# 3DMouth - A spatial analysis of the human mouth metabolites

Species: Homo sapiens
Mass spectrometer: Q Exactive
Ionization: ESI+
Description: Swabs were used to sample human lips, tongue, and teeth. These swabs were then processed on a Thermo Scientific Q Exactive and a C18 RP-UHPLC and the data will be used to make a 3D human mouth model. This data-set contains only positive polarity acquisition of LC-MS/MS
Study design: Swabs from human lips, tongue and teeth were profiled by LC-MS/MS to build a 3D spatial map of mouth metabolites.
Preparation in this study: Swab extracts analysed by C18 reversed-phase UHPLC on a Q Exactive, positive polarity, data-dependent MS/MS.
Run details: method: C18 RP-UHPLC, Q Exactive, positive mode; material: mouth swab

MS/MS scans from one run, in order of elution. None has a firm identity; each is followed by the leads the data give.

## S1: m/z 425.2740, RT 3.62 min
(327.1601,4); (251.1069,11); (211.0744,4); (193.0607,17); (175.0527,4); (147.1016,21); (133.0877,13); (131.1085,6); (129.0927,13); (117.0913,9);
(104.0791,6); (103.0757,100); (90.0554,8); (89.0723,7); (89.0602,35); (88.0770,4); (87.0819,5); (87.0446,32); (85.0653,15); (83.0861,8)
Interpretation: Likely formula C20H40O9 ([M+H]+, ion C20H41O9+). Class: Organooxygen compounds.
Possible structures for C20H40O9 [M+H]+ (probability): 47% C=CCOCCOCCOCCOCCOCCOCCOCCOCCOC; 3% C=C(C)OCCOCCOCCOCCOCCOCCOCCOCCOC (in silico); 50% something else
Assigned peaks: m/z 147.1016 C7H15O3+; m/z 117.0913 C6H13O2+; m/z 103.0757 C5H11O2+; m/z 89.0602 C4H9O2+; m/z 87.0446 C4H7O2+; m/z 85.0653 C5H9O+; m/z 83.0861 C6H11+

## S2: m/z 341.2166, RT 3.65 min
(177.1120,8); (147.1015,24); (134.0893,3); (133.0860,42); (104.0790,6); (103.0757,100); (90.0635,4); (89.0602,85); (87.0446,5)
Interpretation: Tentatively COCCOCCOCCOCCOCCOCCOCCO or a related isomer (C15H32O8, [M+H]+). Class: Organooxygen compounds.
Possible structures for C15H32O8 [M+H]+ (probability): 50% COCCOCCOCCOCCOCCOCCOCCO; 50% something else
Assigned peaks: m/z 177.1120 C8H17O4+ (loss of C7H16O4); m/z 147.1015 C7H15O3+ (loss of C8H18O5); m/z 103.0757 C5H11O2+; m/z 89.0602 C4H9O2+; m/z 87.0446 C4H7O2+

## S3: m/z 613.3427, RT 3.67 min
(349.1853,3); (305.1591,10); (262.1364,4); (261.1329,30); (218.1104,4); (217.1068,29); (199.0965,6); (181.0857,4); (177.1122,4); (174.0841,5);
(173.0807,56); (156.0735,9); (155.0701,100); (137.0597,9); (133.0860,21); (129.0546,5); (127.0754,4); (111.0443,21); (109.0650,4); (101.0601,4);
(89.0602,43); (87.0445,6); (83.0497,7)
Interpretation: Likely formula C28H52O14 ([M+H]+, ion C28H53O14+).
Assigned peaks: m/z 305.1591 C14H25O7+; m/z 261.1329 C12H21O6+; m/z 217.1068 C10H17O5+; m/z 199.0965 C10H15O4+; m/z 173.0807 C8H13O4+; m/z 137.0597 C8H9O2+; m/z 129.0546 C6H9O3+; m/z 127.0754 C7H11O2+; m/z 111.0443 C6H7O2+; m/z 101.0601 C5H9O2+; m/z 89.0602 C4H9O2+; m/z 87.0445 C4H7O2+; m/z 83.0497 C5H7O+

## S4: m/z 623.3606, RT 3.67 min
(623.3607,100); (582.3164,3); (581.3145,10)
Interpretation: Likely formula C28H56O13 ([M+Na]+, ion C28H56NaO13+). Another ion of the same compound would help confirm this.
Assigned peaks: m/z 623.3607 precursor; m/z 581.3145 C25H50NaO13+ (loss of C3H6)

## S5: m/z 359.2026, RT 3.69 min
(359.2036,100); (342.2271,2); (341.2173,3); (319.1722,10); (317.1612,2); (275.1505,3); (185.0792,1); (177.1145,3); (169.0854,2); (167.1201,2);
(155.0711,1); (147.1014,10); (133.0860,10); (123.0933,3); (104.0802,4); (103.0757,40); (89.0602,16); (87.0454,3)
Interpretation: Likely formula C16H32O7 ([M+Na]+, ion C16H32NaO7+). Class: Organooxygen compounds.
Assigned peaks: m/z 359.2036 precursor; m/z 319.1722 C13H28NaO7+ (loss of C3H4); m/z 275.1505 C13H23O6+ (loss of C3H9NaO); m/z 169.0854 C9H13O3+ (loss of C7H19NaO4); m/z 147.1014 C7H15O3+; m/z 103.0757 C5H11O2+; m/z 89.0602 C4H9O2+

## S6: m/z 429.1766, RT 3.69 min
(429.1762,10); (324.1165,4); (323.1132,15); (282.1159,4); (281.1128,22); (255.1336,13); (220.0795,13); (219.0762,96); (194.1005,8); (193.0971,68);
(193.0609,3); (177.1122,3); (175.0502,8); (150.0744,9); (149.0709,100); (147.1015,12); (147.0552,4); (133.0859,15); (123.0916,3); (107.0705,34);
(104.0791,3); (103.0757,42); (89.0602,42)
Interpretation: Best ion formula, uncertain: C21H25N4O6+.
Possible structures for C21H24N4O6 [M+H]+ (probability): 14% Cc1ccc(NC(=O)Nc2ccc(C)c(NC(=O)OCCOCCO)c2)cc1N=C=O (in silico); 86% something else
Assigned peaks: m/z 429.1762 precursor; m/z 323.1132 C17H15N4O3+ (loss of C4H10O3); m/z 281.1128 C13H17N2O5+ (loss of C8H8N2O); m/z 255.1336 C12H19N2O4+ (loss of C9H6N2O2); m/z 219.0762 C11H11N2O3+; m/z 193.0971 C10H13N2O2+; m/z 175.0502 C9H7N2O2+; m/z 149.0709 C8H9N2O+; m/z 147.1015 C7H15O3+; m/z 107.0705 C4H11O3+; m/z 103.0757 C5H11O2+

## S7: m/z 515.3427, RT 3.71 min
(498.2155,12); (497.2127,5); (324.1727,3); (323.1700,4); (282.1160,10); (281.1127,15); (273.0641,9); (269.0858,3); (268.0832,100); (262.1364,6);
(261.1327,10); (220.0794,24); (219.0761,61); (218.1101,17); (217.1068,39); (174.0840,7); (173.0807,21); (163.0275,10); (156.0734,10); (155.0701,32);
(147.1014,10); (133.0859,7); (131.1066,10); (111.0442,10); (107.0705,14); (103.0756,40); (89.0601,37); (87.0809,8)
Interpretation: Best ion formula, uncertain: C24H51O11+. Some main peaks are unassigned, so the spectrum may be mixed.

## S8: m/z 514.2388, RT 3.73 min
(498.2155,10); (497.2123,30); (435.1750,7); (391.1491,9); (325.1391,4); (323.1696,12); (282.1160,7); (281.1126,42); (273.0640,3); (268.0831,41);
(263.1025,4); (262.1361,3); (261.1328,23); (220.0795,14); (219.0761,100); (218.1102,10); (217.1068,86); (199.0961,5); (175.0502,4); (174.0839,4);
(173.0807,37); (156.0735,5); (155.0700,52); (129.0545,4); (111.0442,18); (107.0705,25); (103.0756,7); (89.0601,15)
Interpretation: Best ion formula, uncertain: C23H36N3O10+.
Assigned peaks: m/z 497.2123 C23H33N2O10+ (loss of NH3); m/z 325.1391 C15H21N2O6+ (loss of C8H15NO4); m/z 281.1126 C13H17N2O5+; m/z 268.0831 C12H14NO6+; m/z 263.1025 C13H15N2O4+; m/z 219.0761 C11H11N2O3+; m/z 217.1068 C10H17O5+; m/z 199.0961 C10H15O4+; m/z 173.0807 C8H13O4+; m/z 111.0442 C6H7O2+; m/z 107.0705 C4H11O3+; m/z 103.0756 C5H11O2+; m/z 89.0601 C4H9O2+

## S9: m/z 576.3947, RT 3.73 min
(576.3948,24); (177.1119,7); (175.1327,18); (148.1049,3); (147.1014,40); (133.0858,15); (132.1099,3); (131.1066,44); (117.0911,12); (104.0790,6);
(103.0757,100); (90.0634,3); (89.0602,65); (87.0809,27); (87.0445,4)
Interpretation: Likely formula C26H54O12 ([M+NH4]+, ion C26H58NO12+). Class: Organooxygen compounds.
Possible structures for C26H54O12 [M+NH4]+ (probability): 28% COCCOCCOCCOCCOCCOCCOCCOCCOCCOCCOCCOC(C)C; 10% CCCOCCOCCOCCOCCOCCOCCOCCOCCOCCOCCOCCOC; 3% CCOCCOCCOCCOCCOCCOCCOCCOCCOCCOCCOCCOCC; 59% something else
Assigned peaks: m/z 576.3948 precursor; m/z 177.1119 C8H17O4+; m/z 175.1327 C9H19O3+; m/z 147.1014 C7H15O3+; m/z 131.1066 C7H15O2+; m/z 117.0911 C6H13O2+; m/z 103.0757 C5H11O2+; m/z 89.0602 C4H9O2+; m/z 87.0809 C5H11O+

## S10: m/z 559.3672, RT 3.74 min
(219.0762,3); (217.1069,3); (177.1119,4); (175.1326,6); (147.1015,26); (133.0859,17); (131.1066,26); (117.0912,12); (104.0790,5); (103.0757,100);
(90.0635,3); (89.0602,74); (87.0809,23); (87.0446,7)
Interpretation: Best ion formula, uncertain: C26H55O12+.
Possible structures for C26H54O12 [M+H]+ (probability): 24% COCCOCCOCCOCCOCCOCCOCCOCCOCCOCCOCCOC(C)C; 16% CCCOCCOCCOCCOCCOCCOCCOCCOCCOCCOCCOCCOC; 60% something else
Assigned peaks: m/z 177.1119 C8H17O4+; m/z 175.1326 C9H19O3+; m/z 147.1015 C7H15O3+; m/z 131.1066 C7H15O2+; m/z 117.0912 C6H13O2+; m/z 103.0757 C5H11O2+; m/z 89.0602 C4H9O2+; m/z 87.0809 C5H11O+; m/z 87.0446 C4H7O2+

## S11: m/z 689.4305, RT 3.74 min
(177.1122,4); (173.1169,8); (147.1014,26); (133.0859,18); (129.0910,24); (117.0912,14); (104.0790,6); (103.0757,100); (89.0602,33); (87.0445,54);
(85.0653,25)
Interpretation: Best ion formula, uncertain: C32H65O15+.
Assigned peaks: m/z 173.1169 C9H17O3+; m/z 147.1014 C7H15O3+; m/z 129.0910 C7H13O2+; m/z 117.0912 C6H13O2+; m/z 103.0757 C5H11O2+; m/z 89.0602 C4H9O2+; m/z 87.0445 C4H7O2+; m/z 85.0653 C5H9O+

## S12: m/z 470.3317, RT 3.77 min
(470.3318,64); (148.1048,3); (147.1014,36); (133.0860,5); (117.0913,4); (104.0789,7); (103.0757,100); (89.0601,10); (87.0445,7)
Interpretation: Best ion formula, uncertain: C22H48NO9+. Another ion of the same compound would help confirm this.
Assigned peaks: m/z 470.3318 precursor; m/z 147.1014 C7H15O3+; m/z 117.0913 C6H13O2+; m/z 103.0757 C5H11O2+; m/z 89.0601 C4H9O2+; m/z 87.0445 C4H7O2+

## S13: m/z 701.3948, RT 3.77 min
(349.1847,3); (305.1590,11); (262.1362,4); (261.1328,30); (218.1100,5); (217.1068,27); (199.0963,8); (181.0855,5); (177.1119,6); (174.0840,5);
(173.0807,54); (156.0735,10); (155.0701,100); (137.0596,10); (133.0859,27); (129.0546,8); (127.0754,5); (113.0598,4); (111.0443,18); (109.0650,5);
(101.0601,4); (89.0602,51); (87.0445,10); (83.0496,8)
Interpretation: Best ion formula, uncertain: C32H61O16+.
Assigned peaks: m/z 305.1590 C14H25O7+; m/z 261.1328 C12H21O6+; m/z 217.1068 C10H17O5+; m/z 199.0963 C10H15O4+; m/z 181.0855 C10H13O3+; m/z 177.1119 C8H17O4+; m/z 173.0807 C8H13O4+; m/z 137.0596 C8H9O2+; m/z 129.0546 C6H9O3+; m/z 127.0754 C7H11O2+; m/z 111.0443 C6H7O2+; m/z 109.0650 C7H9O+; m/z 101.0601 C5H9O2+; m/z 89.0602 C4H9O2+; m/z 87.0445 C4H7O2+; m/z 83.0496 C5H7O+

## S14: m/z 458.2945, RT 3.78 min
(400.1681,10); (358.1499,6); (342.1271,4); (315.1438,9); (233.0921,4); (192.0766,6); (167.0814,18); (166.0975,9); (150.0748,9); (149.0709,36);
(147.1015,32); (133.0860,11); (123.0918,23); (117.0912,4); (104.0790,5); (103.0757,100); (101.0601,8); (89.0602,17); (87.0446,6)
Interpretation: Low-mass fragments fit 166.0975 C8H12N3O+, 123.0918 C7H11N2+, 103.0757 C5H11O2+, 101.0601 C5H9O2+, 89.0602 C4H9O2+, 87.0446 C4H7O2+. Often a marker: 89.0602 (polyethylene glycol unit); isomers are possible.

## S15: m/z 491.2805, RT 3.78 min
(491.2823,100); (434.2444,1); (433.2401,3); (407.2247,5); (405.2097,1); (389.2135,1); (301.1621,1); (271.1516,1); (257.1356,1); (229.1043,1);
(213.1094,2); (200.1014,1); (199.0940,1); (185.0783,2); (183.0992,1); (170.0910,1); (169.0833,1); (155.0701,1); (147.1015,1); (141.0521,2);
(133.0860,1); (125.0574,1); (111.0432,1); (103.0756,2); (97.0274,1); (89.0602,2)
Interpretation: Best ion formula, uncertain: C22H44NaO10+.
Assigned peaks: m/z 491.2823 precursor; m/z 433.2401 C19H38NaO9+ (loss of C3H6O); m/z 407.2247 C17H36NaO9+ (loss of C5H8O); m/z 405.2097 C17H34NaO9+ (loss of C5H10O); m/z 301.1621 C13H26NaO6+ (loss of C9H18O4); m/z 271.1516 C12H24NaO5+; m/z 257.1356 C11H22NaO5+; m/z 229.1043 C9H18NaO5+; m/z 213.1094 C9H18NaO4+; m/z 199.0940 C8H16NaO4+; m/z 185.0783 C7H14NaO4+; m/z 183.0992 C8H16NaO3+; m/z 169.0833 C7H14NaO3+; m/z 147.1015 C7H15O3+; m/z 141.0521 C5H10NaO3+; m/z 125.0574 C5H10NaO2+; m/z 103.0756 C5H11O2+; m/z 89.0602 C4H9O2+

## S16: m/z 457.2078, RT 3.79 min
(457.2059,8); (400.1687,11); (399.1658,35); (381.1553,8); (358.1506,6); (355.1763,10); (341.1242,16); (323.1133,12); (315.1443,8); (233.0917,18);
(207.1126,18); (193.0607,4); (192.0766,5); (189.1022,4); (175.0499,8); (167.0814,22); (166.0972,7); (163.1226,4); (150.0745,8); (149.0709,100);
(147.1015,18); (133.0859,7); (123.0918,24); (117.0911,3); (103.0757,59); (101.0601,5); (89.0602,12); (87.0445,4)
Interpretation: Low-mass fragments fit 166.0972 C8H12N3O+, 123.0918 C7H11N2+, 103.0757 C5H11O2+, 101.0601 C5H9O2+, 89.0602 C4H9O2+. Tentative formulas, best first: C23H29N4O6+ (score 0.49, explains 93%).

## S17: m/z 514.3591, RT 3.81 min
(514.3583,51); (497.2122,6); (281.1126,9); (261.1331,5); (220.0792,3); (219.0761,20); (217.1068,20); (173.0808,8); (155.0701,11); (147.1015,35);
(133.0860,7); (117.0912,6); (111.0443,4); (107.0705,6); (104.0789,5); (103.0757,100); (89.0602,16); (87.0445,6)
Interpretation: Best ion formula, uncertain: C24H52NO10+. Another ion of the same compound would help confirm this.
Assigned peaks: m/z 514.3583 precursor; m/z 261.1331 C12H21O6+; m/z 217.1068 C10H17O5+; m/z 173.0808 C8H13O4+; m/z 147.1015 C7H15O3+; m/z 117.0912 C6H13O2+; m/z 107.0705 C4H11O3+; m/z 103.0757 C5H11O2+; m/z 89.0602 C4H9O2+; m/z 87.0445 C4H7O2+

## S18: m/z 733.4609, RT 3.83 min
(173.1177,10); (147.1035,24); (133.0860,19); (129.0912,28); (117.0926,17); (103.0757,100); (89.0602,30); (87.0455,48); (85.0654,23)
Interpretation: Best ion formula, uncertain: C34H69O16+.
Possible structures for C34H68O16 [M+H]+ (probability): 31% C=CCOCCOCCOCCOCCOCCOCCOCCOCCOCCOCCOCCOCCOCCOCCOCCOC; 3% COCCOCCOCCOCCOCCOCCOCCOCCOCCOCCOCCOCCOCCOCCOC1CCCCO1 (in silico); 66% something else
Assigned peaks: m/z 173.1177 C9H17O3+; m/z 129.0912 C7H13O2+; m/z 103.0757 C5H11O2+; m/z 89.0602 C4H9O2+; m/z 85.0654 C5H9O+

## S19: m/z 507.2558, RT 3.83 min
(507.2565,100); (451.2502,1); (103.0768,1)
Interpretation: Best ion formula, uncertain: C22H44KO10+. Another ion of the same compound would help confirm this.
